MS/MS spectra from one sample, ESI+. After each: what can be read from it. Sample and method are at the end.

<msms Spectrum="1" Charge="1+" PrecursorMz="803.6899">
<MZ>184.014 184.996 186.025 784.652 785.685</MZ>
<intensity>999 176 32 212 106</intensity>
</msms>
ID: Best ion formula, uncertain: C46H94N2O6P+. What was isolated is the M+2 isotope of that ion. Eluted at 1427 s.

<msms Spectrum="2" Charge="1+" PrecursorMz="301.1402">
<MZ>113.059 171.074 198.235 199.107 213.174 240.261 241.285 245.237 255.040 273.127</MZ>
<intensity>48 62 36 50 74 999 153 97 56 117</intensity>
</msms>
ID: Composition C16H22NaO4+; not identified further. Another ion of the same compound would help confirm this. Much of the strong signal is not assigned to this ion. Eluted at 1420 s.

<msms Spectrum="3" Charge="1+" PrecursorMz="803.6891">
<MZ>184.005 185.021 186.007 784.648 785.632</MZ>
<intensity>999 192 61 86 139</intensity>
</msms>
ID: Best ion formula, uncertain: C46H94N2O6P+. What was isolated is the M+2 isotope of that ion. Eluted at 1436 s.

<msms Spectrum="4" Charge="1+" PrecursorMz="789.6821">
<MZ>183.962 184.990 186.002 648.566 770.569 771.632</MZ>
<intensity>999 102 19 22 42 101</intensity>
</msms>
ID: Best ion formula, uncertain: C45H94N2O6P+. Much of the strong signal is not assigned to this ion. Eluted at 1432 s.

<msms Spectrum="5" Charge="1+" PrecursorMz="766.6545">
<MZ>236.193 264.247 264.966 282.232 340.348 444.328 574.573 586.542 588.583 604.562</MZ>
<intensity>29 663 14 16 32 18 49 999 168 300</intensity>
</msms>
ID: Ion C46H88NO7+, likely [M+H-H2O]+ of C46H89NO8; structure open. This scan alone may not settle the call. Eluted at 1414 s.
Peak assignments: 586.542 = C35H72NO5+

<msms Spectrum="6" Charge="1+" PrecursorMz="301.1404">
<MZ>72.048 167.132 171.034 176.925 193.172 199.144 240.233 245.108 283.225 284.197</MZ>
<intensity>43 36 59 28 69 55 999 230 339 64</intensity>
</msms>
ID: Composition C16H22NaO4+; not identified further. Another ion of the same compound would help confirm this. Much of the strong signal is not assigned to this ion. Eluted at 1449 s.

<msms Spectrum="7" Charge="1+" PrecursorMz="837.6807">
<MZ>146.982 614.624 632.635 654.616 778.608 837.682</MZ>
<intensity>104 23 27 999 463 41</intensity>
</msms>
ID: Likely the lipid SM 42:1;O2 (C47H95N2O6P, [M+Na]+). Eluted at 1451 s.
Peak assignments: 146.982 = C2H5NaO4P+ | 654.616 = C42H81NNaO2+ | 778.608 = C44H86NNaO6P+ (loss of C3H9N) | 837.682 = C47H95N2NaO6P+ precursor

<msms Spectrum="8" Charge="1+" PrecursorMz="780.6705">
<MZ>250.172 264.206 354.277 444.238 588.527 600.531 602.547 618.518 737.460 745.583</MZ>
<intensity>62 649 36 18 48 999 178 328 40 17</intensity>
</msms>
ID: Ion C47H90NO7+, likely [M+H-H2O]+ of C47H91NO8; structure open. Likely class: Sphingolipids. This scan alone may not settle the call. Eluted at 1441 s.

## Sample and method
Source: Homo sapiens
Mass spectrometer: LTQ Velos ETD
Method: LC-MS/MS lipidomics positive mode
Material: blood plasma
Clinical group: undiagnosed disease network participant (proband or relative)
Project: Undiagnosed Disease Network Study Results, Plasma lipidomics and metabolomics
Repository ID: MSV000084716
